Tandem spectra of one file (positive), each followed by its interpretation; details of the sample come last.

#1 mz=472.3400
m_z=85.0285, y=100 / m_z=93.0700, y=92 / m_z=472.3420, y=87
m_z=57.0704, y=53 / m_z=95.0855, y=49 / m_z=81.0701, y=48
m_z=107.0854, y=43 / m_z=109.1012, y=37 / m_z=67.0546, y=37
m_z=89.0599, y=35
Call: The ion is C29H46NO4+. This scan alone may not settle the call. RT 248 s.
Annotated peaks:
472.3420 = C29H46NO4+ precursor
109.1012 = C8H13+
107.0854 = C8H11+
95.0855 = C7H11+
93.0700 = C7H9+
85.0285 = C4H5O2+
81.0701 = C6H9+
67.0546 = C5H7+
57.0704 = C4H9+

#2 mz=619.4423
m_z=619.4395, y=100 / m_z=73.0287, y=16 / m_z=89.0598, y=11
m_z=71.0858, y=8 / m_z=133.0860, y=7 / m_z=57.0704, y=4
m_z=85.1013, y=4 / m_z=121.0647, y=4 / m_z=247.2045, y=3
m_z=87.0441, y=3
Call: Ion formula probably C31H64NaO10+. Another ion of the same compound would help confirm this. RT 287 s.
Annotated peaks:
619.4395 = C31H64NaO10+ precursor
133.0860 = C6H13O3+
121.0647 = C8H9O+
89.0598 = C4H9O2+
87.0441 = C4H7O2+
85.1013 = C6H13+
73.0287 = C3H5O2+
71.0858 = C5H11+
57.0704 = C4H9+

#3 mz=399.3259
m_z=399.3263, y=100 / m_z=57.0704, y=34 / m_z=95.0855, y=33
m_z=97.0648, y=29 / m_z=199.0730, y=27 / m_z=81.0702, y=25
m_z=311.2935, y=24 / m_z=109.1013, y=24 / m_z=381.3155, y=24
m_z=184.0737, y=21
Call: Neutral losses: H2O to 381.3155. Small ions: 109.1013 C8H13+, 95.0855 C7H11+, 81.0702 C6H9+, 57.0704 C4H9+. Formula: undetermined. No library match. RT 303 s.

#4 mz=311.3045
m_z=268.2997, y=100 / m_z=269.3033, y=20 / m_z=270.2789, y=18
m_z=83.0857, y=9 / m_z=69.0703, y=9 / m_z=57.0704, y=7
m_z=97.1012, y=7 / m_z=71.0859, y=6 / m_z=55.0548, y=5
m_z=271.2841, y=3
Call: Likely formula C19H38N2O ([M+H]+, ion C19H39N2O+). This scan alone may not settle the call. RT 306 s.
Annotated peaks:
270.2789 = C17H36NO+
268.2997 = C18H38N+
97.1012 = C7H13+
83.0857 = C6H11+
71.0859 = C5H11+
69.0703 = C5H9+
57.0704 = C4H9+
55.0548 = C4H7+
Possible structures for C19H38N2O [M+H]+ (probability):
[(Z)-octadec-9-enyl]urea, CCCCCCCCC=CCCCCCCCCNC(N)=O, p=42%
something else, p=58%

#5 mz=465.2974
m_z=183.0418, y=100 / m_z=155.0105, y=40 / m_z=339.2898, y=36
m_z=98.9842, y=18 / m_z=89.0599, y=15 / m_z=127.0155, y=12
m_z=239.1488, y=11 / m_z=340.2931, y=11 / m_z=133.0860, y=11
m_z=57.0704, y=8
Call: [M+H]+ of C23H45O7P; a weak lead is CCCCCCCCC=CCCCCCCCC(=O)OCC(O)COP(=O)(O)OCC or something close to it. RT 310 s.
Annotated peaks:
339.2898 = C21H39O3+
183.0418 = C5H12O5P+
155.0105 = C3H8O5P+
133.0860 = C6H13O3+
127.0155 = C2H8O4P+
98.9842 = H4O4P+
89.0599 = C4H9O2+
57.0704 = C4H9+
Possible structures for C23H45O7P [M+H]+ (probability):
CCCCCCCCC=CCCCCCCCC(=O)OCC(O)COP(=O)(O)OCC, p=51%
CCCCCCCCC=CCCCCCCCC(=O)OCC(O)COP(=O)(OC)OC, p=10%
something else, p=39%

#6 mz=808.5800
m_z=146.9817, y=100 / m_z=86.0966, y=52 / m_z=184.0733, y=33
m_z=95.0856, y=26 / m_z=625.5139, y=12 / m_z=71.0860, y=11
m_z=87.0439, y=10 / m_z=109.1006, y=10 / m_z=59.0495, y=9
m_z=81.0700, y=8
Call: Likely formula C44H84NO8P ([M+Na]+, ion C44H84NNaO8P+). This scan alone may not settle the call. RT 319 s.
Annotated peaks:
146.9817 = C2H5NaO4P+
109.1006 = C8H13+
95.0856 = C7H11+
87.0439 = C4H7O2+
86.0966 = C5H12N+
81.0700 = C6H9+
71.0860 = C5H11+
59.0495 = C3H7O+

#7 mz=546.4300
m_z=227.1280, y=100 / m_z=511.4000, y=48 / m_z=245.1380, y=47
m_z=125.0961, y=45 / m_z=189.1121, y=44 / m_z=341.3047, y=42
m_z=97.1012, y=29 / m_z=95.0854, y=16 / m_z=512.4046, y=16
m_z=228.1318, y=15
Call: Small ions: 97.1012 C7H13+, 95.0854 C7H11+. Formula: undetermined. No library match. RT 337 s.

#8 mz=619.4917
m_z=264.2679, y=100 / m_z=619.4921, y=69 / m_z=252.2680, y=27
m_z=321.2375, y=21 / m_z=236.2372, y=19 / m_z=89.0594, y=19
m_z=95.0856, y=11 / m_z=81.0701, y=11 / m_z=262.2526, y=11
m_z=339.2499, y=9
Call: The ion is C36H68NaO6+. This scan alone may not settle the call. Some main peaks are unassigned, so the spectrum may be mixed. RT 340 s.

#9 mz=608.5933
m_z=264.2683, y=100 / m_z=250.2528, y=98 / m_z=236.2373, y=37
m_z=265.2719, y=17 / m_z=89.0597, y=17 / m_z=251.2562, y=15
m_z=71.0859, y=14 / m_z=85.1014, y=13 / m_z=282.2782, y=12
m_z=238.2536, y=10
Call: Likely formula C39H77NO3 ([M+H]+, ion C39H78NO3+). RT 343 s.
Annotated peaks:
282.2782 = C18H36NO+
264.2683 = C18H34N+
250.2528 = C17H32N+
238.2536 = C16H32N+
236.2373 = C16H30N+
85.1014 = C6H13+
71.0859 = C5H11+

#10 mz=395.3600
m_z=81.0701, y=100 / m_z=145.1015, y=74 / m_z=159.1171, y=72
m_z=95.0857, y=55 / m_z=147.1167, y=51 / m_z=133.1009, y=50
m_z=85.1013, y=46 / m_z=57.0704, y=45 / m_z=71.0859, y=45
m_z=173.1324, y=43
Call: Small ions: 173.1324 C13H17+, 159.1171 C12H15+, 147.1167 C11H15+, 145.1015 C11H13+, 133.1009 C10H13+, 95.0857 C7H11+, 85.1013 C6H13+, 81.0701 C6H9+, 71.0859 C5H11+, 57.0704 C4H9+. Formula: undetermined. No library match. RT 348 s.

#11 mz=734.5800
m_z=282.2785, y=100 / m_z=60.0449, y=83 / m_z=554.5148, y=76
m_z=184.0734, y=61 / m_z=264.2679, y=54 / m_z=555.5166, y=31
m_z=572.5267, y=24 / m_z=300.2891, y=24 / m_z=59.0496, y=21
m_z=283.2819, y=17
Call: Neutral losses: C6H10O5 to 572.5267, C6H12O6 to 554.5148. Small ions: 60.0449 C2H6NO+, 59.0496 C3H7O+. Ranked ion formulas (unconfirmed): C40H80NO10+ (96% of fragment height). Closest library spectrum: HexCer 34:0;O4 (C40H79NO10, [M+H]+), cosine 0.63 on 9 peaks; too weak to name it. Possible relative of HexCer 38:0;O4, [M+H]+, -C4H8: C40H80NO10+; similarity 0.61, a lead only. RT 351 s.

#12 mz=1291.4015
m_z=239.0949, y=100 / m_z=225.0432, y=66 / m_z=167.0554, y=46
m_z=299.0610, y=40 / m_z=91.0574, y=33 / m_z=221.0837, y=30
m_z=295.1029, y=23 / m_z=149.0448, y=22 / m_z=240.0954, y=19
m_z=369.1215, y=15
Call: Likely siloxane background ion. RT 352 s.

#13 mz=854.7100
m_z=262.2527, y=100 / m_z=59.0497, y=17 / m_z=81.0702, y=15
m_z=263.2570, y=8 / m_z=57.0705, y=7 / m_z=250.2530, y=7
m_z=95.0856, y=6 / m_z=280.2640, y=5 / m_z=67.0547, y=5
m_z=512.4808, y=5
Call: Likely the lipid HexCer 44:2;O3 (C50H95NO9, [M+H]+). RT 361 s.
Annotated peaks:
280.2640 = C18H34NO+
262.2527 = C18H32N+
250.2530 = C17H32N+
95.0856 = C7H11+
81.0702 = C6H9+
67.0547 = C5H7+
59.0497 = C3H7O+
57.0705 = C4H9+

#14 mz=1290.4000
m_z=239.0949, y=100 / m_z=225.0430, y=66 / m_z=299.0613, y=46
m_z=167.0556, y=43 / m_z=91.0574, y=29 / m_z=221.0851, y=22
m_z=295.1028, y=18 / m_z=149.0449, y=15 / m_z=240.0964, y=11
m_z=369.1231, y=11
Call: Likely siloxane background ion. RT 364 s.

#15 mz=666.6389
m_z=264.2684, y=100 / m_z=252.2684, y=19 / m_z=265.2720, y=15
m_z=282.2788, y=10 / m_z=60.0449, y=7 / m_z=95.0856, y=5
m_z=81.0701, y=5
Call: Likely the lipid Cer 42:1;O3 (C42H83NO4, [M+H]+). RT 369 s.
Annotated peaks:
282.2788 = C18H36NO+
264.2684 = C18H34N+
252.2684 = C17H34N+
95.0856 = C7H11+
81.0701 = C6H9+
60.0449 = C2H6NO+

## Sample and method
Sample origin: Homo sapiens
Acquired on: Q Exactive
Method: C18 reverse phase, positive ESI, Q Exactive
Extract: ethanol-water (9:1)
Material: feces
Time: day 5
Keywords: SEED, untargeted metabolomics, fecal
